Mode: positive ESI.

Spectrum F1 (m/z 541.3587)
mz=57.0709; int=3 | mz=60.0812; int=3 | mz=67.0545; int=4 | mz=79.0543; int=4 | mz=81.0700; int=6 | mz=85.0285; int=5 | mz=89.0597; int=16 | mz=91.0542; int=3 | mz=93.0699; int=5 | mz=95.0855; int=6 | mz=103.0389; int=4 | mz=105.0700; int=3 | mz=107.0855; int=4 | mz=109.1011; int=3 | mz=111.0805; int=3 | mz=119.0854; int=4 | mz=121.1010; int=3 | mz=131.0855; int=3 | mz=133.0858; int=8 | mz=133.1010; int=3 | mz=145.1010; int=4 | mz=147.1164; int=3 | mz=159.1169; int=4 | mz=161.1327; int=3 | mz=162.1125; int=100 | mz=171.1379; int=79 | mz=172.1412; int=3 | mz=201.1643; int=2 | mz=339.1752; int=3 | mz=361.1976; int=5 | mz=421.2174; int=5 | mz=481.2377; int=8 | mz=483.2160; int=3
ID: Peaks explained: 171.1379 C10H19O2+, 89.0597 C4H9O2+, 81.0700 C6H9+. The ion is C26H53O11+. Retention time: 5.3 min.

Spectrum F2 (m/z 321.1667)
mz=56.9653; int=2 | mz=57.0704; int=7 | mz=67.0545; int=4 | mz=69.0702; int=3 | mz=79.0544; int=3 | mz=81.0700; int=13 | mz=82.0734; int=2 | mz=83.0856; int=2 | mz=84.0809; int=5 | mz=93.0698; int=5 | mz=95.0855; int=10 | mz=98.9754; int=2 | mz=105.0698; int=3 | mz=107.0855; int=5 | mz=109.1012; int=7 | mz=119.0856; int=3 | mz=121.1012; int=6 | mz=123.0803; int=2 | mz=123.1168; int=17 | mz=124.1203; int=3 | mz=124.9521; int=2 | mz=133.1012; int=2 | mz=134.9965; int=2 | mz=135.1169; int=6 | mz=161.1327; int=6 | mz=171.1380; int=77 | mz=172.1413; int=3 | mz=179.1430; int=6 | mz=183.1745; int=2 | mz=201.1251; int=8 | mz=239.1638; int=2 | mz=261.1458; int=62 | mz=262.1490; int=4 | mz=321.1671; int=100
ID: Precursor loses C2H4O2 to 261.1458. C16H26NaO5+; most likely C16H26O5 as [M+Na]+. No structure assigned. Estimated probability 0.77. Retention time: 5.1 min.

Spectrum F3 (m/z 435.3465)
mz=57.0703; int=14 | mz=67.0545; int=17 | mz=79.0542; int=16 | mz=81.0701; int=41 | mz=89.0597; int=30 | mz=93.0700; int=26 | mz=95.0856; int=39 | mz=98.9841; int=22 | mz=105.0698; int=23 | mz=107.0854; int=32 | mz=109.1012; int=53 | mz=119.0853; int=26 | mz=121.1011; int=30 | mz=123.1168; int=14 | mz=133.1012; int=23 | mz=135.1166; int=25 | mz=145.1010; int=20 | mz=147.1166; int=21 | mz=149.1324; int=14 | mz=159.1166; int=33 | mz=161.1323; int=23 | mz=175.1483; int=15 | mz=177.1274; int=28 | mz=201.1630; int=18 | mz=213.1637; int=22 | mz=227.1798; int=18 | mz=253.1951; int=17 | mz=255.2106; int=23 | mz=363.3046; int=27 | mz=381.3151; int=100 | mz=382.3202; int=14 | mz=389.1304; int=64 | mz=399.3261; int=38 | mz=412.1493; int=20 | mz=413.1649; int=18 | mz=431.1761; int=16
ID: Precursor loses 2 H2O to 399.3261, 3 H2O to 381.3151. Fragment formulas: 381.3151 C27H41O+, 109.1012 C8H13+, 81.0701 C6H9+. [M+H-H2O]+ of C27H48O5; probably Latimerol, CC(CCCC(CO)CO)C1CCC2C3C(O)CC4CC(O)CCC4(C)C3CC(O)C12C or a near isomer. Likely class: Steroids and steroid derivatives. Estimated probability 0.80. Retention time: 5.1 min.

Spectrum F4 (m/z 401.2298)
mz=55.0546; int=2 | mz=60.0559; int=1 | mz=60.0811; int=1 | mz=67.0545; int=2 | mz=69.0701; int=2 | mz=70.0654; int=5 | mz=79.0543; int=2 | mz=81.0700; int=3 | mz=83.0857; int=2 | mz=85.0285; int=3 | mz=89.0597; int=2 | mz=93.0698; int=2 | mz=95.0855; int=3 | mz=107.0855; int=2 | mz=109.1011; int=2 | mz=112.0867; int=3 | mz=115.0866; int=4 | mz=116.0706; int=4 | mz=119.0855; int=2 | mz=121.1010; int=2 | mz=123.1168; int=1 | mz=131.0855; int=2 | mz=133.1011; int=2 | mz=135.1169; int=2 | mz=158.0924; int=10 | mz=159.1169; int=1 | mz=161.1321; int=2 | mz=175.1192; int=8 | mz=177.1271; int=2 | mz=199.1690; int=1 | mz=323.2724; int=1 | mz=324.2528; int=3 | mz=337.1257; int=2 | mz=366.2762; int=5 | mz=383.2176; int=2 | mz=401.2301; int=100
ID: Small ions: 158.0924 C6H12N3O2+, 116.0706 C5H10NO2+, 70.0654 C4H8N+. Ranked ion formulas (unconfirmed): C20H29N6O3+, score 0.34. Retention time: 4.8 min.

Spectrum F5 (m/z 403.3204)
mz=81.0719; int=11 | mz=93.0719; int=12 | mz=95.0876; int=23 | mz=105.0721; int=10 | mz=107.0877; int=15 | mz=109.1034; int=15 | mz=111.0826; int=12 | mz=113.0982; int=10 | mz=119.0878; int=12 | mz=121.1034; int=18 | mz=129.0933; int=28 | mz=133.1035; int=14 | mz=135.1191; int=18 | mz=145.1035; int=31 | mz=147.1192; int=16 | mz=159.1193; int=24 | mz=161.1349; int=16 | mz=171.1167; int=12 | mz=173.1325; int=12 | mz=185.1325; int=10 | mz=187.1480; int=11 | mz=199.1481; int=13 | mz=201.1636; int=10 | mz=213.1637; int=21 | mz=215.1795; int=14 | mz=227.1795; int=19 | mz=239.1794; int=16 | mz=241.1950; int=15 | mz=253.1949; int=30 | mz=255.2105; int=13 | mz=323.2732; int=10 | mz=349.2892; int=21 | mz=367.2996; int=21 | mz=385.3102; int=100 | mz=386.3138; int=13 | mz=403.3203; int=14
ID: Precursor loses H2O to 385.3102, 2 H2O to 367.2996, 3 H2O to 349.2892. The ion is C26H43O3+. A better scan would help confirm this. Some main peaks are unassigned, so the spectrum may be mixed. Retention time: 4.8 min.

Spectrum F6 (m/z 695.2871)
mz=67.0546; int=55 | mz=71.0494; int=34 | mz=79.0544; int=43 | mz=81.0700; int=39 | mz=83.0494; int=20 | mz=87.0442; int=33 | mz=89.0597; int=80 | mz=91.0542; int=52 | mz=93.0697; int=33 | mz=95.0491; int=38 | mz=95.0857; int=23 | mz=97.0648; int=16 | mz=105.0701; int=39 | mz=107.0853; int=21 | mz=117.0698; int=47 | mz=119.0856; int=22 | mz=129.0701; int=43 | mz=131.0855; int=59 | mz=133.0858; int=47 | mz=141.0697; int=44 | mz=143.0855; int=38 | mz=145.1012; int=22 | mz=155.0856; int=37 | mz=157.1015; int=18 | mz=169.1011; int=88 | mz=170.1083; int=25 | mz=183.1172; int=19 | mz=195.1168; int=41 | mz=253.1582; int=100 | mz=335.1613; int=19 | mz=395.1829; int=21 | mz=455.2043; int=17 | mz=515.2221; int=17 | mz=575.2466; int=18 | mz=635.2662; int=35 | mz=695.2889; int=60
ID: Precursor loses C2H4O2 to 635.2662. Best ion formula, uncertain: C32H48NaO15+. This ion alone may not settle the call. Estimated probability 0.59. Retention time: 5.2 min.

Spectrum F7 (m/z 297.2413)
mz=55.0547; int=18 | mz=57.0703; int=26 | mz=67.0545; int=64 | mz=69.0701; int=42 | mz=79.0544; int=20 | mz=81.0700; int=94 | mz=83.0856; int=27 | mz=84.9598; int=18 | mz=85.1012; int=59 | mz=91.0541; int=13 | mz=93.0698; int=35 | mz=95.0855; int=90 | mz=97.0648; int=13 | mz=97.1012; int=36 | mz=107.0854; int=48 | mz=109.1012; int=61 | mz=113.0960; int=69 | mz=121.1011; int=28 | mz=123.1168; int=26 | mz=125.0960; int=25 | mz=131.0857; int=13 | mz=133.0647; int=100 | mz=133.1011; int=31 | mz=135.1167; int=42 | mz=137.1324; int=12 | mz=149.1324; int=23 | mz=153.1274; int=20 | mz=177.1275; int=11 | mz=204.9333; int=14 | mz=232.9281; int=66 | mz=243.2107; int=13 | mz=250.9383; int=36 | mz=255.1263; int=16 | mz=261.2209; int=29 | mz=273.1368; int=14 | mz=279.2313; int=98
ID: Precursor loses H2O to 279.2313, 2 H2O to 261.2209, 3 H2O to 243.2107. Small ions: 113.0960 C7H13O+, 95.0855 C7H11+, 81.0700 C6H9+. Retention time: 5.2 min.

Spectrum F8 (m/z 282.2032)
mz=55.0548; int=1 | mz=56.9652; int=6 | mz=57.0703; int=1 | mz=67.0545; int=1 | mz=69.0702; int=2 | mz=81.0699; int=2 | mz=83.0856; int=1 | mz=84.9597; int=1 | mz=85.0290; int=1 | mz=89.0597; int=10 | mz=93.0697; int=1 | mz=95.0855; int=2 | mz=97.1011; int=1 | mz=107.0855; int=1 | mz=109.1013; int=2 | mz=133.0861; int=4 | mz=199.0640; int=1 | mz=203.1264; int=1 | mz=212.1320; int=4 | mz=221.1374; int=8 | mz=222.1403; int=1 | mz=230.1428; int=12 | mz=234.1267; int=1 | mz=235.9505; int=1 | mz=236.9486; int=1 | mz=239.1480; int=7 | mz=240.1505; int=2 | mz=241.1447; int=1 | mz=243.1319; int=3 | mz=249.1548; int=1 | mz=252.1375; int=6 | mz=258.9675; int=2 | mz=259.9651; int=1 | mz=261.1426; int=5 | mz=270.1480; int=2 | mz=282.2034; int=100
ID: Small ions: 89.0597 C4H9O2+, 81.0699 C6H9+, 69.0702 C5H9+. Retention time: 4.8 min.

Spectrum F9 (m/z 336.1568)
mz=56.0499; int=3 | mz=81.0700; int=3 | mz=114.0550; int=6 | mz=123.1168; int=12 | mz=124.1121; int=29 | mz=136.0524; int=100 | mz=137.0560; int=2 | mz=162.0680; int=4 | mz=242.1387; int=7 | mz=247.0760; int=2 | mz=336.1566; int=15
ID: Assigned ions: 242.1387 C12H20NO4+, 136.0524 C5H11ClNO+, 124.1121 C8H14N+, 123.1168 C9H15+, 114.0550 C5H8NO2+. Best ion formula, uncertain: C15H27ClNO5+. Estimated probability 0.50. Retention time: 5.3 min.
Ranked candidates for C15H26ClNO5 [M+H]+: CC1(C)CC(OC(=O)CCC(=O)O)CC(C)(C)N1OCCCl (in silico), p=0.15; none of these, p=0.85

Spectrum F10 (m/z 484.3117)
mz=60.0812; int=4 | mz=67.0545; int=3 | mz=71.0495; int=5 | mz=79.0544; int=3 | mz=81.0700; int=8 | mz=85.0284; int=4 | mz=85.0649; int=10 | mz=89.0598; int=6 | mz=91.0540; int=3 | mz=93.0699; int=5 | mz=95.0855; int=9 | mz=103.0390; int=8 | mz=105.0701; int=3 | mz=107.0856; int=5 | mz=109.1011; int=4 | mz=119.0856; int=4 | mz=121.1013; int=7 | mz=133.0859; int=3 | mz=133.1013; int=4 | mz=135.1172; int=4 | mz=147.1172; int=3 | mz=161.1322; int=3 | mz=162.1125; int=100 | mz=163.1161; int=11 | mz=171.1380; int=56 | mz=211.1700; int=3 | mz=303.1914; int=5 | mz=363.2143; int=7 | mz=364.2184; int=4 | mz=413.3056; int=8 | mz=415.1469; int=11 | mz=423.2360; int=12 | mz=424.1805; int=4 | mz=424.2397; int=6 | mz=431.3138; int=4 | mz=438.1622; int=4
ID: Small ions: 171.1380 C10H19O2+, 162.1125 C7H16NO3+, 85.0649 C5H9O+. Retention time: 5.3 min.

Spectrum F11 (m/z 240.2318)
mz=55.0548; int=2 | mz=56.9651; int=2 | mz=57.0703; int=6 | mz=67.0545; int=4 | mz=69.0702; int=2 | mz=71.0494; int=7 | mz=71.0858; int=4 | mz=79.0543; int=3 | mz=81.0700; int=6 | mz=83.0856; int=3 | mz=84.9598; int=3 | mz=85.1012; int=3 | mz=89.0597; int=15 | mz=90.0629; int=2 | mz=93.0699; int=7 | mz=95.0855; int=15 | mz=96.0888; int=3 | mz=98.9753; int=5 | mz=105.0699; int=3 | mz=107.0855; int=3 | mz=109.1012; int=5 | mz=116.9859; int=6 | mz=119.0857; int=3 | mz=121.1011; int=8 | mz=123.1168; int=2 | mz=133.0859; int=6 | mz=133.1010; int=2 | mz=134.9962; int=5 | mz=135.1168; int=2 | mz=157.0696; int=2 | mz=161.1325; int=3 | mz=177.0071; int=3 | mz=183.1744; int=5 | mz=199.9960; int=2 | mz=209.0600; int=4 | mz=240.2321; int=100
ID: Best ion formula, uncertain: C15H30NO+. Possibly formed in the source. Estimated probability 0.89. Retention time: 5.0 min.

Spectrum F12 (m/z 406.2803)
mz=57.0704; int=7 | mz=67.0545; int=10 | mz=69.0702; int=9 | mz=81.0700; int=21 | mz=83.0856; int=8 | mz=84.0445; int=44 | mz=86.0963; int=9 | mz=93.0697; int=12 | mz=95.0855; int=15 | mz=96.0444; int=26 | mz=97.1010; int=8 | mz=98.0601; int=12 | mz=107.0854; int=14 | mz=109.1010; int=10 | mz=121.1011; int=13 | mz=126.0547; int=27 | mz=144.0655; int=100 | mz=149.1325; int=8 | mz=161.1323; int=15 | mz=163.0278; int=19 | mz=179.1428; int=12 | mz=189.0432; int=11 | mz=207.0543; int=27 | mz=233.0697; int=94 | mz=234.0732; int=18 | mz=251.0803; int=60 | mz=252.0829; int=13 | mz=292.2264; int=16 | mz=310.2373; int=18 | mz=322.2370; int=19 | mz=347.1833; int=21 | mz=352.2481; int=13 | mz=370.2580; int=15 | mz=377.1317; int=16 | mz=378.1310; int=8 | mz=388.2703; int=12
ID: Precursor loses H2O to 388.2703, 3 H2O to 352.2481. Fragment formulas: 144.0655 C6H10NO3+, 84.0445 C4H6NO+. Best ion formula, uncertain: C20H40NO7+. Estimated probability 0.53. Retention time: 5.1 min.
Ranked candidates for C20H39NO7 [M+H]+: CCCCCCCCCCCC(O)CC(=O)NC1C(O)OC(CO)C(O)C1O (in silico), p=0.09; CCCCCCCCCCCC(O)CC(=O)OC1C(N)C(O)OC(CO)C1O, p=0.04; none of these, p=0.87

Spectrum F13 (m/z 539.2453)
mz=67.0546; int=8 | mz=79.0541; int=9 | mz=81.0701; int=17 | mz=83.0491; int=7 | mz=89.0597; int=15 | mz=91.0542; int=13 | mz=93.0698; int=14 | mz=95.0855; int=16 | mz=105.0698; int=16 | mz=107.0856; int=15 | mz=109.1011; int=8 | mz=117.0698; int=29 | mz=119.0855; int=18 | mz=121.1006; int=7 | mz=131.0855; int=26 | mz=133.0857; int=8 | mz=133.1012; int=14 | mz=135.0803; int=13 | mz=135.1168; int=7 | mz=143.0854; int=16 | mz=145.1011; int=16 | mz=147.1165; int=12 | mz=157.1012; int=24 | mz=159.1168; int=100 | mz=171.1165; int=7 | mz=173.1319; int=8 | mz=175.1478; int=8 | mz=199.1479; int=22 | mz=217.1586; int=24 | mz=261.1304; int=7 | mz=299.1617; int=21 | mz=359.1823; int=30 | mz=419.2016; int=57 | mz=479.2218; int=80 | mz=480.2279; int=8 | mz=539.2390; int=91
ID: Precursor loses C6H12O6 to 359.1823. Small ions: 159.1168 C12H15+, 131.0855 C10H11+, 117.0698 C9H9+. Ranked ion formulas (unconfirmed): C22H39N2O13+, score 0.65. The first would be C22H38N2O13 as [M+H]+. Retention time: 5.2 min.

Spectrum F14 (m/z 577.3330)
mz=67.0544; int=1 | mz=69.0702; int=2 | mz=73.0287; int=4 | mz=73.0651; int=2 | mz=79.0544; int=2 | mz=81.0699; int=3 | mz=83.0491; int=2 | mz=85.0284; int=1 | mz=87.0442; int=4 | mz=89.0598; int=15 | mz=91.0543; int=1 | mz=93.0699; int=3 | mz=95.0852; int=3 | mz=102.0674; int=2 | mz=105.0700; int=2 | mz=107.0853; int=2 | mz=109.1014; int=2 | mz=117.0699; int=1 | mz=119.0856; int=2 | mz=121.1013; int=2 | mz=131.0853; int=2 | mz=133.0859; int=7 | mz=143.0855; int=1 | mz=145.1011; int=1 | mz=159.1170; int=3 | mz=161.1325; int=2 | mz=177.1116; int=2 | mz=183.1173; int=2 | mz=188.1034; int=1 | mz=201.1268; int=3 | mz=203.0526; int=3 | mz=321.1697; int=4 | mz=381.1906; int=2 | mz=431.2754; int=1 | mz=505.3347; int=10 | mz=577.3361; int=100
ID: C30H50NaO9+; most likely C30H50O9 as [M+Na]+. No structure assigned. This ion alone may not settle the call. Estimated probability 0.73. Retention time: 4.9 min.

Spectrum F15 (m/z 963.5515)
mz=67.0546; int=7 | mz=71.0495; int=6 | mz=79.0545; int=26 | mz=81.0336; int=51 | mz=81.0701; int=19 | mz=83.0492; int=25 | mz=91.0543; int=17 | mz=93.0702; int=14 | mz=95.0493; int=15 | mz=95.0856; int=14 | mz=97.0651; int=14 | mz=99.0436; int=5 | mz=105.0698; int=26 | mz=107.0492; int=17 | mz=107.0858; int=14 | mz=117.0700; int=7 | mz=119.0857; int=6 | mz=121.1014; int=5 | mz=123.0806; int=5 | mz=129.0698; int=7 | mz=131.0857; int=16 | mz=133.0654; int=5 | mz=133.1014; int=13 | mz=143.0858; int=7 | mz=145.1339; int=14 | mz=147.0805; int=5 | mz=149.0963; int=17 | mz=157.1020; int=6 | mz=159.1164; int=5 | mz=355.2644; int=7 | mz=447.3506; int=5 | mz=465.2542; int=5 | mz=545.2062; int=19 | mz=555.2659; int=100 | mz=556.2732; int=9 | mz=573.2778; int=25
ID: Small ions: 105.0698 C8H9+, 81.0336 C5H5O+, 79.0545 C6H7+. Retention time: 4.9 min.

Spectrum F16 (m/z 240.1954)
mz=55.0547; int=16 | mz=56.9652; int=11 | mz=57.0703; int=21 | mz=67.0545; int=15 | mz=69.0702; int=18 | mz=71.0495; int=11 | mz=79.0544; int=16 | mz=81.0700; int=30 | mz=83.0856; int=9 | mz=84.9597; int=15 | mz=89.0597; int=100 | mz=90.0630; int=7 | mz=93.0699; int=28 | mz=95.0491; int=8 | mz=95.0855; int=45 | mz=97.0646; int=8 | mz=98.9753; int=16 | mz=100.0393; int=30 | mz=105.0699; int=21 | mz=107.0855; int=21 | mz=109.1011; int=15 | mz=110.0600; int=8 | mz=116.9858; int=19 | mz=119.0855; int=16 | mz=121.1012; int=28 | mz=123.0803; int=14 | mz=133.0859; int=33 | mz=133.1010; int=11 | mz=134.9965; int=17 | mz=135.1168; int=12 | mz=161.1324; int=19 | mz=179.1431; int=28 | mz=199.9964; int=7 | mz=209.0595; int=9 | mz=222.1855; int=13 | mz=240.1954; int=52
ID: Precursor loses H2O to 222.1855. Best ion formula, uncertain: C14H26NO2+. Estimated probability 0.63. Retention time: 5.1 min.

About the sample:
Organism or sample type: Homo sapiens
Instrument: Q Exactive
Study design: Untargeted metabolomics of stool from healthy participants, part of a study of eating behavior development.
Sample: clinical group: healthy; material: stool; extract: ethanol-water (9:1); method: C18 RP-UHPLC, Q Exactive, positive mode
Project: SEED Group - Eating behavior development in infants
